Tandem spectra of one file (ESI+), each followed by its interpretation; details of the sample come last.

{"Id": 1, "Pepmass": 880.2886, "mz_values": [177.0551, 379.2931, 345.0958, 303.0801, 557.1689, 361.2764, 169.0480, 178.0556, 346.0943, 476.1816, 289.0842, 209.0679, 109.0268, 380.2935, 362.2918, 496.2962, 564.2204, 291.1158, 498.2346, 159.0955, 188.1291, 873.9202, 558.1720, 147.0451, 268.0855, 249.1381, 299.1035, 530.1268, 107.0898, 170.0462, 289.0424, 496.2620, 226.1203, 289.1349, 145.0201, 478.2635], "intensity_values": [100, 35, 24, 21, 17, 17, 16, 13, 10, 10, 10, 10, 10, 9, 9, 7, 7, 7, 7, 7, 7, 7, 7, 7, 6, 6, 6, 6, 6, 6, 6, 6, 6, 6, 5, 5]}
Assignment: Tentatively COc1cc(C=CC(=O)OCC2OC(COC(C)=O)(OC3OC(COC(C)=O)C(OC(C)=O)C(O)C3OC(C)=O)C(OC(=O)C=Cc3ccc(O)c(OC)c3)C2O)ccc1O or a related isomer (C40H46O21, [M+NH4]+). Confidence 0.61. Retention time: 319 s.
Annotated peaks: 177.0551: C10H9O3+ | 289.0842: C19H13O3+ | 291.1158: C23H15+ | 345.0958: C18H17O7+ | 361.2764: C26H35N+• | 476.1816: C28H28O7+• | 478.2635: C22H40NO10+ | 498.2346: C24H36NO10+ | 530.1268: C25H24NO12+ | 557.1689: C21H33O17+ | 564.2204: C31H34NO9+
Structure candidates for C40H46O21 [M+NH4]+, most likely first: COc1cc(C=CC(=O)OCC2OC(COC(C)=O)(OC3OC(COC(C)=O)C(OC(C)=O)C(O)C3OC(C)=O)C(OC(=O)C=Cc3ccc(O)c(OC)c3)C2O)ccc1O 10% | COc1cc(C=CC(=O)OCC2OC(COC(C)=O)(OC3OC(COC(C)=O)C(O)C(OC(C)=O)C3OC(C)=O)C(OC(=O)C=Cc3ccc(O)c(OC)c3)C2O)ccc1O 5% | COc1cc(C=CC(=O)OCC2OC(COC(C)=O)(OC3OC(COC(C)=O)C(OC(C)=O)C(OC(C)=O)C3O)C(OC(=O)C=Cc3ccc(O)c(OC)c3)C2O)ccc1O 4% | something else 81%

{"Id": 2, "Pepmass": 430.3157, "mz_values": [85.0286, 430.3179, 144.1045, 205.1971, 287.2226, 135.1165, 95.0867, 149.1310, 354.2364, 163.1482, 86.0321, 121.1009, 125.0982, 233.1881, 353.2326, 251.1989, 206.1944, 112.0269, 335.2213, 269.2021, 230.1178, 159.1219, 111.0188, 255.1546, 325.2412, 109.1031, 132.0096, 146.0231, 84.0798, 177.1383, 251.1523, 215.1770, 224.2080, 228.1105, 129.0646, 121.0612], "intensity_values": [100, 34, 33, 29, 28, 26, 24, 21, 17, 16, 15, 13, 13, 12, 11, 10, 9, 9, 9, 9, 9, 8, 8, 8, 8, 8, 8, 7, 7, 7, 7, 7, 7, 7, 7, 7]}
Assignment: Tentative composition C23H44NO6+. Confidence 0.75. Retention time: 344 s.
Annotated peaks: 84.0798: C5H10N+ | 85.0286: C4H5O2+ | 121.1009: C9H13+ | 135.1165: C10H15+ | 163.1482: C12H19+ | 230.1178: C14H16NO2+ | 251.1989: C16H27O2+ | 287.2226: C16H31O4+ | 335.2213: C20H31O4+ | 353.2326: C20H33O5+ | 430.3179: precursor

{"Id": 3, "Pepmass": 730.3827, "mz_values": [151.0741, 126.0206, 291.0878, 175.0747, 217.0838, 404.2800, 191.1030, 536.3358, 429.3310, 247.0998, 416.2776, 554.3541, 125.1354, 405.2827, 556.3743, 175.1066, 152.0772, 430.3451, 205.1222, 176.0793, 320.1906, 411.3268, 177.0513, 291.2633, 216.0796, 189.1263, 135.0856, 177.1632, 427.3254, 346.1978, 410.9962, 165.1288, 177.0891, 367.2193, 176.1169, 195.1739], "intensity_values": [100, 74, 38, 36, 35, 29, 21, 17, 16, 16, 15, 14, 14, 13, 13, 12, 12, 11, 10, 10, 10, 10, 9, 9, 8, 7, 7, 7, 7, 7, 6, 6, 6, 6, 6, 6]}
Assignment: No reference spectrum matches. No confident formula. Mass differences fit C6H8O6 to 554.3541. Retention time: 356 s.

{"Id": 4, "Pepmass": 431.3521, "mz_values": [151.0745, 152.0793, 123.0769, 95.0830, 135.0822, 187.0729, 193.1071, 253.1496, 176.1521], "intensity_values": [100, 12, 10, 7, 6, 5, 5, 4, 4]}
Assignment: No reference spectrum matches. Formula candidates: C28H47O3+ 0.17. Retention time: 390 s.

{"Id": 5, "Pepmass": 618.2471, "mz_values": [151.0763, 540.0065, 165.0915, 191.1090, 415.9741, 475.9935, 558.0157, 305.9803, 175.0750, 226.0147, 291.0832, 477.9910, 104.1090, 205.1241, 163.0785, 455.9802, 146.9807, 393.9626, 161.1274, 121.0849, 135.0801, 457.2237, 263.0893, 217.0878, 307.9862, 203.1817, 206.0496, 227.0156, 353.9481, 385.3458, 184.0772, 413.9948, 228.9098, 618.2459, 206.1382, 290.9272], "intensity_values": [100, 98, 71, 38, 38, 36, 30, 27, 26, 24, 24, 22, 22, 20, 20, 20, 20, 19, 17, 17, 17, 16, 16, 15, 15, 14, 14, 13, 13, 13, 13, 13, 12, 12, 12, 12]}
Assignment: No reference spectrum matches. No confident formula. Small ions: 165.0915 C10H13O2+, 121.0849 C5H13O3+. Retention time: 403 s.

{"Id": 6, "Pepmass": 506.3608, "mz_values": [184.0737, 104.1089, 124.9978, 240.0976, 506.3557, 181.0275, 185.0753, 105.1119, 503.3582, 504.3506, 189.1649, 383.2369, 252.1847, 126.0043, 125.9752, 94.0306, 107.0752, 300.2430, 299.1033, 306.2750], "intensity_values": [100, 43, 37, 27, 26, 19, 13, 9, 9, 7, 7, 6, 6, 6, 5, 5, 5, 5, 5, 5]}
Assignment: Ion formula C26H53NO6P+; adduct and structure open. This scan alone may not settle the call. Retention time: 423 s.

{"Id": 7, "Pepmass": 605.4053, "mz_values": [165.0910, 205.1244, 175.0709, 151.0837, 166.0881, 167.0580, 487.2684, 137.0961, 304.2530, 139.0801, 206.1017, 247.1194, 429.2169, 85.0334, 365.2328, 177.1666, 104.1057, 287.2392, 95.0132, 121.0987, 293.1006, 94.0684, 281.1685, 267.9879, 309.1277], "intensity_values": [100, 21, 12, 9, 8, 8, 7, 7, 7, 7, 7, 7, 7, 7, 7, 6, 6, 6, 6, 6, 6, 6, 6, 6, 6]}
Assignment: Tentative composition C35H57O8+. This scan alone may not settle the call. Confidence 0.83. Retention time: 447 s.
Annotated peaks: 95.0132: C5H3O2+ | 137.0961: C9H13O+ | 165.0910: C10H13O2+ | 293.1006: C15H17O6+ | 309.1277: C23H17O+ | 365.2328: C21H33O5+

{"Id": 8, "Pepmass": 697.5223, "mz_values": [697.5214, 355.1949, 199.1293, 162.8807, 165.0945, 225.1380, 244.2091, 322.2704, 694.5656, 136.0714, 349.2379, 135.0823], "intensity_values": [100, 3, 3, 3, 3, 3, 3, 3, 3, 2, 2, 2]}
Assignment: Tentative composition C37H75N2NaO6P+. This ion alone may not settle the call. Retention time: 450 s.

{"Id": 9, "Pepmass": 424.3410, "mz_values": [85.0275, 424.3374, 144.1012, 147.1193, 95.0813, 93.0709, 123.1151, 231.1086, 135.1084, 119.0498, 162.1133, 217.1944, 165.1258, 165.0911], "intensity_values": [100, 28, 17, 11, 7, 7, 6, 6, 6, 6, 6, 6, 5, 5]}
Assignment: Ion formula C25H46NO4+; adduct and structure open. Confidence 1.00. Retention time: 477 s.
Annotated peaks: 85.0275: C4H5O2+ | 119.0498: C8H7O+ | 144.1012: C7H14NO2+ | 162.1133: C7H16NO3+ | 165.0911: C10H13O2+ | 217.1944: C16H25+ | 424.3374: precursor

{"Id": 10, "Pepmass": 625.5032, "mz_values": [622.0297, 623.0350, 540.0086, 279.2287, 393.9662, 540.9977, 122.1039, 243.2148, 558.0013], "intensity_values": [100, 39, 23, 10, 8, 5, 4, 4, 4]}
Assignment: Tentative composition C37H69O7+. This ion alone may not settle the call. Some main peaks are unassigned, so the spectrum may be mixed. Retention time: 524 s.

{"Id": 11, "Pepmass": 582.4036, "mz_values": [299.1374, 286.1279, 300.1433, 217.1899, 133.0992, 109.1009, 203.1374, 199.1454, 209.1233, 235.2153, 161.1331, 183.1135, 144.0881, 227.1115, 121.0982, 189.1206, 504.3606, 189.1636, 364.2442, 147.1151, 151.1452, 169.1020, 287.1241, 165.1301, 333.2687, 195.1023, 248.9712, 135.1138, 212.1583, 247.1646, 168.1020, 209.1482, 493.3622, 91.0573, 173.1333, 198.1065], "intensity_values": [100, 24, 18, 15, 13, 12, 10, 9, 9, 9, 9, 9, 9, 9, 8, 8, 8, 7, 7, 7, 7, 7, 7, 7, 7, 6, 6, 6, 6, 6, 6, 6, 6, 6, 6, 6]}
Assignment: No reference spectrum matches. No confident formula. Small ions: 173.1333 C13H17+, 161.1331 C12H17+, 109.1009 C8H13+. Retention time: 561 s.

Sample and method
Organism: Mus musculus
Acquired on: maXis
Preparation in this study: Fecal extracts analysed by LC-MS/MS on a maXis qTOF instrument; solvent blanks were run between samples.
Method: maXis qTOF, LC-MS/MS
Treatment: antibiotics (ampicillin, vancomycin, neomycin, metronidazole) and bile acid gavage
Material: feces
Time: 24 hours
Data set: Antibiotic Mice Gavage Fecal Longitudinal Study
